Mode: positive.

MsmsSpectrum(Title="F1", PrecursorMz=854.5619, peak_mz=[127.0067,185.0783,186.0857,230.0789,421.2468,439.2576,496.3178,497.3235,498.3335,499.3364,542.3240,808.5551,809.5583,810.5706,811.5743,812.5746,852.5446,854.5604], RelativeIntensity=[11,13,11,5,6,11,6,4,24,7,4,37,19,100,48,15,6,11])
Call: Mass differences fit CO2 to 810.5706, CH2O2 to 808.5551. No confident formula. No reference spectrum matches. Observed at 4.3 min.

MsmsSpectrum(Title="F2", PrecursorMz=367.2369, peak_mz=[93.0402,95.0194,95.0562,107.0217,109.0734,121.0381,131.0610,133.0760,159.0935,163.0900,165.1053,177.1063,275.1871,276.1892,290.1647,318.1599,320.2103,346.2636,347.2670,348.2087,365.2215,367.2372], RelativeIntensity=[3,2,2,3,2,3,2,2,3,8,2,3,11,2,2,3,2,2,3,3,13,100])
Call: Fragments with one fitting formula: 133.0760 C8H9N2+. No confident formula. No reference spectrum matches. Observed at 4.6 min.

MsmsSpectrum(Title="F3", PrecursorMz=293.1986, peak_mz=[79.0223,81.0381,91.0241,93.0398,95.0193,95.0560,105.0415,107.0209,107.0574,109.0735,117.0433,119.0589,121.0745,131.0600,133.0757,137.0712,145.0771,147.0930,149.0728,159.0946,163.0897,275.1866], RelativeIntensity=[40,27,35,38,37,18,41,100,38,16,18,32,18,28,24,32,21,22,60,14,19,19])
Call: Mass differences fit H2O to 275.1866. Fragments with one fitting formula: 137.0712 C7H9N2O+, 133.0757 C8H9N2+, 131.0600 C8H7N2+. No confident formula. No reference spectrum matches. Observed at 4.3 min.

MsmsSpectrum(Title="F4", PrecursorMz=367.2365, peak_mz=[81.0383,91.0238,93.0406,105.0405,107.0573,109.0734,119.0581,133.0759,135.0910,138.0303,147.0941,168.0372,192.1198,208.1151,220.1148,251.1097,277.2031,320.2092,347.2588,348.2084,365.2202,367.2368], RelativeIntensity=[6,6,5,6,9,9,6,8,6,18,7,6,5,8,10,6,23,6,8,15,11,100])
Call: Fragments with one fitting formula: 135.0910 C8H11N2+, 133.0759 C8H9N2+. No confident formula. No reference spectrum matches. Observed at 4.5 min.

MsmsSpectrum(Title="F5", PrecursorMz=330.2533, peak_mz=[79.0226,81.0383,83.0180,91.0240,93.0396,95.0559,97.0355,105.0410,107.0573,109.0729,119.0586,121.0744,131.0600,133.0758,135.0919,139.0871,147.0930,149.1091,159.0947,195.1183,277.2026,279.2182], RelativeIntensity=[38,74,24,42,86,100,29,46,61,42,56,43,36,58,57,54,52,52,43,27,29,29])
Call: Fragments with one fitting formula: 139.0871 C7H11N2O+, 135.0919 C8H11N2+, 133.0758 C8H9N2+, 131.0600 C8H7N2+. No confident formula. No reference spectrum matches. Observed at 4.6 min.

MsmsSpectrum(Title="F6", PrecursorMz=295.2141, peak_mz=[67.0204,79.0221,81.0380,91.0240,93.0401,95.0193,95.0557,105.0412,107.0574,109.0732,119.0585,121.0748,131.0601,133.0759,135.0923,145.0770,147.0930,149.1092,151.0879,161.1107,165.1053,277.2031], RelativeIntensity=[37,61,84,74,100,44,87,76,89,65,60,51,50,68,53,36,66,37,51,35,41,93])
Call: Mass differences fit H2O to 277.2031. Fragments with one fitting formula: 133.0759 C8H9N2+, 131.0601 C8H7N2+. No confident formula. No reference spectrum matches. Observed at 4.5 min.

MsmsSpectrum(Title="F7", PrecursorMz=353.2201, peak_mz=[127.0062,294.2301,335.2086,336.2122,353.2200], RelativeIntensity=[8,5,100,17,84], assignment=["","","C20H28N2NaO+ (H2O lost)","","C20H30N2NaO2+ precursor"])
Call: Tentative composition C20H30N2NaO2+. A better scan would help confirm this. Estimated probability 0.67. Observed at 4.3 min.

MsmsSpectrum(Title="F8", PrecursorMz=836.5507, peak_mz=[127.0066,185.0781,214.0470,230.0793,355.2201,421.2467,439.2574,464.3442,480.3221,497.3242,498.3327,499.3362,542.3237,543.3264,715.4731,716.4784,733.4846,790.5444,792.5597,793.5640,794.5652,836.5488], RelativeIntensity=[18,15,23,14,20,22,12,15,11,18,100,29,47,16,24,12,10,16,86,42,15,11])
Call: Mass differences fit CO2 to 792.5597, CH2O2 to 790.5444. No confident formula. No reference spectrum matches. Observed at 4.4 min.

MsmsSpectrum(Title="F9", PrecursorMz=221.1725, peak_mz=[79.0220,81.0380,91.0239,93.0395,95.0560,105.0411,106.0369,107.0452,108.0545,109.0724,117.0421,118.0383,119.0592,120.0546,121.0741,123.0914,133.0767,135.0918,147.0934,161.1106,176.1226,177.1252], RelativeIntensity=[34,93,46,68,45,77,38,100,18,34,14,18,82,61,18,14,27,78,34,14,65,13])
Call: No confident formula. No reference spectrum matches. Observed at 4.5 min.

MsmsSpectrum(Title="F10", PrecursorMz=353.2203, peak_mz=[127.0069,335.2088,336.2126,351.2919,353.2201], RelativeIntensity=[5,100,16,10,82], assignment=["","C20H28N2NaO+ (H2O lost)","","","C20H30N2NaO2+ precursor"])
Call: Tentative composition C20H30N2NaO2+. A better scan would help confirm this. Estimated probability 0.67. Observed at 4.2 min.

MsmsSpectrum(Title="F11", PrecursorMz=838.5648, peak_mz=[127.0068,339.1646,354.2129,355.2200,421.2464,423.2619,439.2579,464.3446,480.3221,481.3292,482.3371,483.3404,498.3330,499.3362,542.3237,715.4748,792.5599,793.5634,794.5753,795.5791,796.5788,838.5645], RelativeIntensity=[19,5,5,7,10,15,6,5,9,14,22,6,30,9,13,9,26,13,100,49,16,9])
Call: Mass differences fit CO2 to 794.5753, CH2O2 to 792.5599. No confident formula. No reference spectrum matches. Observed at 4.6 min.

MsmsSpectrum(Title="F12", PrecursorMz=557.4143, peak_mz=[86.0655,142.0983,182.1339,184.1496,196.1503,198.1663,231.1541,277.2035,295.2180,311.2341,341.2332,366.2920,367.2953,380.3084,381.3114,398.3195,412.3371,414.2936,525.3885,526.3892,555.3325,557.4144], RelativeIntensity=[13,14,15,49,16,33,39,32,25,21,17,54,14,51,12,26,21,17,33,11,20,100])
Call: Mass differences fit CH4O to 525.3885. No confident formula. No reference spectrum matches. Observed at 4.5 min.

MsmsSpectrum(Title="F13", PrecursorMz=353.2200, peak_mz=[127.0065,335.2088,336.2127,351.2913,353.2201], RelativeIntensity=[13,100,15,10,95], assignment=["","C20H28N2NaO+ (H2O lost)","","","C20H30N2NaO2+ precursor"])
Call: Tentative composition C20H30N2NaO2+. A better scan would help confirm this. Estimated probability 0.64. Observed at 4.2 min.

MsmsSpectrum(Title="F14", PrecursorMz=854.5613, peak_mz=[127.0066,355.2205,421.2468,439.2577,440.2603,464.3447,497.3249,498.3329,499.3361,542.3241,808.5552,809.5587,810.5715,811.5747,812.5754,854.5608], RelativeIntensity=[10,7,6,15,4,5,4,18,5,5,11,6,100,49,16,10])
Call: Mass differences fit CO2 to 810.5715, CH2O2 to 808.5552. No confident formula. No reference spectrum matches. Observed at 4.4 min.

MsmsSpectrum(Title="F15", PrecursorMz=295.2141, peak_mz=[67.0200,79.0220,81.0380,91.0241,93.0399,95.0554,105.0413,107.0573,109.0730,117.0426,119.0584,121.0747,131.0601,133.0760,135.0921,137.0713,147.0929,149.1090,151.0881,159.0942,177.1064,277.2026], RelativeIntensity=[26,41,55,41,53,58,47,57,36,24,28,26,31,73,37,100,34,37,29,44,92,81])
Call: Mass differences fit H2O to 277.2026. Fragments with one fitting formula: 137.0713 C7H9N2O+, 135.0921 C8H11N2+, 133.0760 C8H9N2+, 131.0601 C8H7N2+. No confident formula. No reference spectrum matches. Observed at 4.7 min.

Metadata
Sample origin: Alboleptonia adnatifolia
Instrument: impact HD
This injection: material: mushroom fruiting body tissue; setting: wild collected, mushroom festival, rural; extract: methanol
Dataset: Mount Pisgah Mushrooms 2019 Samples
Repository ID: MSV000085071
